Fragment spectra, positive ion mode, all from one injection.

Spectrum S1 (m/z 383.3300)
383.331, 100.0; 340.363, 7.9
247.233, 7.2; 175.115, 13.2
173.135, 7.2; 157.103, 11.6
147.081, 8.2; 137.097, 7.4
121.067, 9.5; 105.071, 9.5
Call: The ion is C27H43O+. A better scan would help confirm this. tR 540 s.

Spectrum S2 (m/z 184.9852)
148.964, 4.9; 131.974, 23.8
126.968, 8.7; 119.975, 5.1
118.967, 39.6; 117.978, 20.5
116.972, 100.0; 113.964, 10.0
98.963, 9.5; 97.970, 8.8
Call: Reads as inorganic or metal-containing ion. Estimated probability 0.80. tR 746 s.

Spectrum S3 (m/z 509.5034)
310.313, 7.9; 299.307, 9.6
283.283, 12.8; 282.280, 100.0 = C18H36NO+
281.295, 14.1 = C18H37N2+; 271.274, 14.7 = C16H35N2O+
255.251, 18.5; 254.248, 86.9 = C16H32NO+
253.261, 12.9; 226.213, 12.0
Call: Tentatively N-[2-(tetradecanoylamino)ethyl]hexadecanamide, CCCCCCCCCCCCCCCC(=O)NCCNC(=O)CCCCCCCCCCCCC or a related isomer (C32H64N2O2, [M+H]+). Estimated probability 0.50. tR 553 s.
Possible structures for C32H64N2O2 [M+H]+ (probability): N-[2-(tetradecanoylamino)ethyl]hexadecanamide, CCCCCCCCCCCCCCCC(=O)NCCNC(=O)CCCCCCCCCCCCC: 50% | not listed: 50%

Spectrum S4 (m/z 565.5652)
563.378, 6.0; 327.337, 27.0 = C20H43N2O+
311.314, 26.8; 310.311, 91.5 = C20H40NO+
309.327, 17.7 = C20H41N2+; 300.311, 7.0
299.307, 21.8 = C18H39N2O+; 283.281, 19.7
282.279, 100.0 = C18H36NO+; 281.295, 21.0 = C18H37N2+
Call: Likely N-[2-(hexadecanoylamino)ethyl]octadecanamide, CCCCCCCCCCCCCCCCCC(=O)NCCNC(=O)CCCCCCCCCCCCCCC or a close isomer (C36H72N2O2, [M+H]+). Estimated probability 0.73. tR 635 s.
Possible structures for C36H72N2O2 [M+H]+ (probability): N-[2-(hexadecanoylamino)ethyl]octadecanamide, CCCCCCCCCCCCCCCCCC(=O)NCCNC(=O)CCCCCCCCCCCCCCC: 73% | not listed: 27%

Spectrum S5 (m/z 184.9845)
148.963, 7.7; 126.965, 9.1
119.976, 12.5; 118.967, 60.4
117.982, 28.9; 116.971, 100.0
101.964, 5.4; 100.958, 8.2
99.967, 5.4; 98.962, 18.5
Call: Reads as inorganic or metal-containing ion. Estimated probability 0.80. tR 648 s.

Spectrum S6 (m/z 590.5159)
419.353, 4.9 = C27H47O3+; 219.175, 13.1 = C15H23O+
205.124, 9.7; 167.069, 15.5 = C9H11O3+
164.114, 8.1; 163.112, 22.9 = C11H15O+
150.063, 14.8; 149.060, 100.0 = C9H9O2+
108.054, 12.1; 107.049, 98.7 = C7H7O+
Call: Ion C37H68NO4+, likely [M+NH4]+ of C37H64O4; structure open. Estimated probability 0.89. tR 600 s.

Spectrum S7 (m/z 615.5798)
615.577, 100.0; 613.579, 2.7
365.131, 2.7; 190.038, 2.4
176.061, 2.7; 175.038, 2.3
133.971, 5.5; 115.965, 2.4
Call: Reads as inorganic or metal-containing ion. A better scan would help confirm this. Estimated probability 0.78. tR 709 s.

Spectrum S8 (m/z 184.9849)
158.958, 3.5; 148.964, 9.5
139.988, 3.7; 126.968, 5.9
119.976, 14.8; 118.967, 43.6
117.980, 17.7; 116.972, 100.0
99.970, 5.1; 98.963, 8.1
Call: Reads as inorganic or metal-containing ion. Estimated probability 0.80. tR 652 s.

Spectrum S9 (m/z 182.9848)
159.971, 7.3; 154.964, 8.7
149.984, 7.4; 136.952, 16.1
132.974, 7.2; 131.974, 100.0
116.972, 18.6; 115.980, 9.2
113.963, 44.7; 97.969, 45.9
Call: Reads as inorganic or metal-containing ion. Estimated probability 0.80. tR 756 s.

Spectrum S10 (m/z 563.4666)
545.457, 13.1 = C35H61O4+ (loss of H2O); 310.309, 20.9
282.279, 21.4; 265.181, 16.4
247.170, 13.8 = C16H23O2+; 237.113, 58.8 = C13H17O4+
219.172, 15.4; 210.122, 14.3
209.116, 100.0 = C12H17O3+; 181.124, 11.2
Call: Best ion formula, uncertain: C35H63O5+. Estimated probability 0.65. tR 565 s.

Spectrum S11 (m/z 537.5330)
299.307, 16.3; 284.290, 4.4
283.283, 19.8; 282.279, 100.0 = C18H36NO+
281.295, 16.6 = C18H37N2+; 253.047, 4.2
175.016, 4.1
Call: Best ion formula, uncertain: C34H69N2O2+. A better scan would help confirm this. Estimated probability 0.68. tR 568 s.
Possible structures for C34H68N2O2 [M+H]+ (probability): N-(1-amino-3-hydroxyoctadec-4-en-2-yl)hexadecanamide, CCCCCCCCCCCCCC=CC(O)C(CN)NC(=O)CCCCCCCCCCCCCCC: 37% | not listed: 63%

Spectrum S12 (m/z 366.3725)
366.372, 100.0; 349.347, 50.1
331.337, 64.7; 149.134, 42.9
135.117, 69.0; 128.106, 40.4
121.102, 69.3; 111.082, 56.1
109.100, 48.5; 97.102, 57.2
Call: The ion is C24H48NO+. A better scan would help confirm this. tR 524 s.

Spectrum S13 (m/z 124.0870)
124.088, 100.0 = C6H10N3+ precursor; 122.097, 7.4
121.088, 3.5; 107.060, 17.3 = C6H7N2+ (loss of NH3)
Call: Ion C6H10N3+, likely [M+H]+ of C6H9N3; structure open. Estimated probability 0.90. tR 729 s.
Possible structures for C6H9N3 [M+H]+ (probability): benzene-1,3,5-triamine, Nc1cc(N)cc(N)c1: 31% | benzene-1,2,4-triamine, Nc1ccc(N)c(N)c1: 13% | not listed: 56%

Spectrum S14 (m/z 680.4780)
664.458, 11.8; 663.451, 29.4 = C42H64O4P+ (loss of NH3)
608.395, 21.4; 607.390, 57.4 = C38H56O4P+ (loss of C4H11N)
552.329, 33.3; 551.327, 91.5 = C34H48O4P+
496.269, 31.8; 495.264, 100.0 = C30H40O4P+
440.208, 10.7; 439.203, 26.1 = C26H32O4P+
Call: [M+NH4]+ of C42H63O4P, probably Tris(2,4-di-tert-butylphenyl)phosphate, CC(C)(C)c1ccc(OP(=O)(Oc2ccc(C(C)(C)C)cc2C(C)(C)C)Oc2ccc(C(C)(C)C)cc2C(C)(C)C)c(C(C)(C)C)c1. Estimated probability 0.80. tR 585 s.
Possible structures for C42H63O4P [M+NH4]+ (probability): Tris(2,4-di-tert-butylphenyl)phosphate, CC(C)(C)c1ccc(OP(=O)(Oc2ccc(C(C)(C)C)cc2C(C)(C)C)Oc2ccc(C(C)(C)C)cc2C(C)(C)C)c(C(C)(C)C)c1: 80% | not listed: 20%

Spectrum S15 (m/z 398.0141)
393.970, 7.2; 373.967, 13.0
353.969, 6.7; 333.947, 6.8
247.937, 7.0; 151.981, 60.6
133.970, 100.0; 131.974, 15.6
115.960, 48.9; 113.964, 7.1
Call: Reads as inorganic or metal-containing ion. Estimated probability 0.80. tR 771 s.

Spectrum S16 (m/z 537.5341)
300.309, 4.2; 299.307, 13.5
283.282, 24.5; 282.279, 100.0 = C18H36NO+
281.295, 6.7 = C18H37N2+; 175.016, 3.8
Call: Tentatively N-(1-amino-3-hydroxyoctadec-4-en-2-yl)hexadecanamide, CCCCCCCCCCCCCC=CC(O)C(CN)NC(=O)CCCCCCCCCCCCCCC or a related isomer (C34H68N2O2, [M+H]+). A better scan would help confirm this. Estimated probability 0.52. tR 569 s.
Possible structures for C34H68N2O2 [M+H]+ (probability): N-(1-amino-3-hydroxyoctadec-4-en-2-yl)hexadecanamide, CCCCCCCCCCCCCC=CC(O)C(CN)NC(=O)CCCCCCCCCCCCCCC: 52% | not listed: 48%

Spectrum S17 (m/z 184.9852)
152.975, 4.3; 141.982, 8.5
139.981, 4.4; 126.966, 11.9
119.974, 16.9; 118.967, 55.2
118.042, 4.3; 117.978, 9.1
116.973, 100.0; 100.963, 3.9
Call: Reads as inorganic or metal-containing ion. Estimated probability 0.80. tR 685 s.

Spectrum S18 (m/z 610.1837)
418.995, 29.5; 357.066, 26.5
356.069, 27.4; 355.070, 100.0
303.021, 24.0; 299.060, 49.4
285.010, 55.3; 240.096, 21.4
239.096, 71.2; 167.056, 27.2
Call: Reads as siloxane background ion. A better scan would help confirm this. Estimated probability 0.93. tR 578 s.

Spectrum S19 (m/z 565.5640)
563.349, 6.6; 328.340, 8.0
327.336, 22.0 = C20H43N2O+; 311.315, 17.7
310.311, 100.0 = C20H40NO+; 309.328, 8.4
283.281, 29.7; 282.280, 97.6 = C18H36NO+
281.299, 8.7; 195.122, 11.0
Call: Tentatively N-[2-(hexadecanoylamino)ethyl]octadecanamide, CCCCCCCCCCCCCCCCCC(=O)NCCNC(=O)CCCCCCCCCCCCCCC or a related isomer (C36H72N2O2, [M+H]+). A better scan would help confirm this. Estimated probability 0.59. tR 577 s.
Possible structures for C36H72N2O2 [M+H]+ (probability): N-[2-(hexadecanoylamino)ethyl]octadecanamide, CCCCCCCCCCCCCCCCCC(=O)NCCNC(=O)CCCCCCCCCCCCCCC: 59% | not listed: 41%

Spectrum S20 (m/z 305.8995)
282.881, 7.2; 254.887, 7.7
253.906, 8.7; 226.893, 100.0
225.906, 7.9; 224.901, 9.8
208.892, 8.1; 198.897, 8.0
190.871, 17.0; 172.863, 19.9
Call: Reads as inorganic or metal-containing ion. Estimated probability 0.80. tR 752 s.

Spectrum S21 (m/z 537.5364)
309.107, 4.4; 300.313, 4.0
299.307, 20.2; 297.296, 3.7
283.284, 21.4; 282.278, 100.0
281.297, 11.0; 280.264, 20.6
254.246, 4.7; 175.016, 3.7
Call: Best ion formula, uncertain: C34H69N2O2+. A better scan would help confirm this. tR 579 s.

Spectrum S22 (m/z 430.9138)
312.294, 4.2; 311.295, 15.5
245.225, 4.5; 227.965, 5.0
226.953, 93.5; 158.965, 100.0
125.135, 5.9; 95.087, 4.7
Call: Reads as inorganic or metal-containing ion. Estimated probability 0.80. tR 735 s.

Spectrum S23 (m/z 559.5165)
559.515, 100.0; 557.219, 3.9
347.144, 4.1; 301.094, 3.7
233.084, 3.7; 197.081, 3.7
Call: Best ion formula, uncertain: C34H68N2NaO2+. Another ion of the same compound would help confirm this. tR 618 s.

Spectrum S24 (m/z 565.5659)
327.334, 14.1; 311.313, 18.9
310.311, 100.0 = C20H40NO+; 309.329, 12.9
300.307, 4.3; 299.307, 16.0
283.284, 17.3; 282.279, 75.5 = C18H36NO+
281.295, 16.2 = C18H37N2+
Call: Best ion formula, uncertain: C36H73N2O2+. This spectrum alone may not be enough to confirm it. Estimated probability 0.83. tR 636 s.
Possible structures for C36H72N2O2 [M+H]+ (probability): N-[2-(hexadecanoylamino)ethyl]octadecanamide, CCCCCCCCCCCCCCCCCC(=O)NCCNC(=O)CCCCCCCCCCCCCCC: 11% | CCCCCCCCCCCCCCCC(=O)NCCN(CC)C(=O)CCCCCCCCCCCCCCC (in silico): 5% | not listed: 84%

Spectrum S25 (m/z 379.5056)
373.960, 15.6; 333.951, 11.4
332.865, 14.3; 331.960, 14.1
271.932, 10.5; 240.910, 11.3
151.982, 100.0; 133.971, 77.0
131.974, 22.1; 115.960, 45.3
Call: Reads as inorganic or metal-containing ion. Estimated probability 0.65. tR 754 s.

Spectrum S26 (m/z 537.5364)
311.293, 4.6; 309.102, 7.1
300.314, 4.2; 299.300, 11.2
284.290, 9.6; 283.282, 17.1
282.280, 100.0 = C18H36NO+; 281.297, 29.2
254.252, 4.3; 253.044, 7.3
Call: Tentatively N-[2-(hexadecanoylamino)ethyl]hexadecanamide, CCCCCCCCCCCCCCCC(=O)NCCNC(=O)CCCCCCCCCCCCCCC or a related isomer (C34H68N2O2, [M+H]+). A better scan would help confirm this. Estimated probability 0.65. tR 534 s.
Possible structures for C34H68N2O2 [M+H]+ (probability): N-[2-(hexadecanoylamino)ethyl]hexadecanamide, CCCCCCCCCCCCCCCC(=O)NCCNC(=O)CCCCCCCCCCCCCCC: 65% | not listed: 35%

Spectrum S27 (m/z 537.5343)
299.305, 12.7 = C18H39N2O+; 283.281, 17.3
282.279, 100.0 = C18H36NO+; 281.294, 14.3 = C18H37N2+
Call: Tentatively N-[2-(hexadecanoylamino)ethyl]hexadecanamide, CCCCCCCCCCCCCCCC(=O)NCCNC(=O)CCCCCCCCCCCCCCC or a related isomer (C34H68N2O2, [M+H]+). Estimated probability 0.52. tR 586 s.
Possible structures for C34H68N2O2 [M+H]+ (probability): N-[2-(hexadecanoylamino)ethyl]hexadecanamide, CCCCCCCCCCCCCCCC(=O)NCCNC(=O)CCCCCCCCCCCCCCC: 52% | not listed: 48%

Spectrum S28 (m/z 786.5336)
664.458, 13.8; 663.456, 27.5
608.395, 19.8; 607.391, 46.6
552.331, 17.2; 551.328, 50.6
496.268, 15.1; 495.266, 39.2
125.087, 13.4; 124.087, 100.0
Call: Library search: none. No confident formula. Fragments with one fitting formula: 124.087 C6H10N3+. tR 584 s.

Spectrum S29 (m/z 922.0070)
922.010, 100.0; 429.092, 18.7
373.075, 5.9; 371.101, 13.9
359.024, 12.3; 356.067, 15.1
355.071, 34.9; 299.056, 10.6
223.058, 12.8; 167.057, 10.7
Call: Reads as siloxane background ion. Estimated probability 0.95. tR 577 s.

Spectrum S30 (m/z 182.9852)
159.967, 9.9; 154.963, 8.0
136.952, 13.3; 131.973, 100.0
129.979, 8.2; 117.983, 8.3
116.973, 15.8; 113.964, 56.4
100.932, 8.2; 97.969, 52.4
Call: Reads as inorganic or metal-containing ion. Estimated probability 0.80. tR 796 s.

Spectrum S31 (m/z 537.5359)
535.323, 7.8; 300.309, 6.5
299.308, 12.9; 283.283, 22.2
282.279, 100.0 = C18H36NO+; 281.292, 17.8
256.270, 6.1; 254.241, 5.4
Call: Tentatively N-[2-(hexadecanoylamino)ethyl]hexadecanamide, CCCCCCCCCCCCCCCC(=O)NCCNC(=O)CCCCCCCCCCCCCCC or a related isomer (C34H68N2O2, [M+H]+). A better scan would help confirm this. Estimated probability 0.58. tR 627 s.
Possible structures for C34H68N2O2 [M+H]+ (probability): N-[2-(hexadecanoylamino)ethyl]hexadecanamide, CCCCCCCCCCCCCCCC(=O)NCCNC(=O)CCCCCCCCCCCCCCC: 58% | not listed: 42%

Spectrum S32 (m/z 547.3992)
493.998, 4.7; 323.150, 14.4
306.143, 12.2; 305.136, 72.1
211.024, 11.6 = C9H7O6+; 194.016, 6.6
193.013, 100.0 = C9H5O5+; 181.122, 3.5
Call: Ion C33H55O6+, likely [M+H]+ of C33H54O6; structure open. Estimated probability 0.97. tR 559 s.
Possible structures for C33H54O6 [M+H]+ (probability): Tris(2-ethylhexyl)trimellitate, CCCCC(CC)COC(=O)c1ccc(C(=O)OCC(CC)CCCC)c(C(=O)OCC(CC)CCCC)c1: 27% | trioctyl benzene-1,2,4-tricarboxylate, CCCCCCCCOC(=O)c1ccc(C(=O)OCCCCCCCC)c(C(=O)OCCCCCCCC)c1: 19% | tris(6-methylheptyl) benzene-1,2,4-tricarboxylate, CC(C)CCCCCOC(=O)c1ccc(C(=O)OCCCCCC(C)C)c(C(=O)OCCCCCC(C)C)c1: 5% | trioctan-2-yl benzene-1,2,4-tricarboxylate, CCCCCCC(C)OC(=O)c1ccc(C(=O)OC(C)CCCCCC)c(C(=O)OC(C)CCCCCC)c1: 4% | not listed: 45%

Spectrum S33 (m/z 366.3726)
366.372, 16.8 = C24H48NO+ precursor; 285.298, 16.1
284.294, 100.0 = C18H38NO+ (loss of C6H10)
Call: Likely N-cyclohexyloctadecanamide, CCCCCCCCCCCCCCCCCC(=O)NC1CCCCC1 or a close isomer (C24H47NO, [M+H]+). Estimated probability 0.78. tR 512 s.
Possible structures for C24H47NO [M+H]+ (probability): N-cyclohexyloctadecanamide, CCCCCCCCCCCCCCCCCC(=O)NC1CCCCC1: 78% | not listed: 22%

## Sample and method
Mass spectrometer: maXis
Run details: run type: standard; material: taurodeoxycholic acid standard; method: positive ESI, C18, maXis qTOF
Title: BileAcid - AnimalExtracts 88 positive
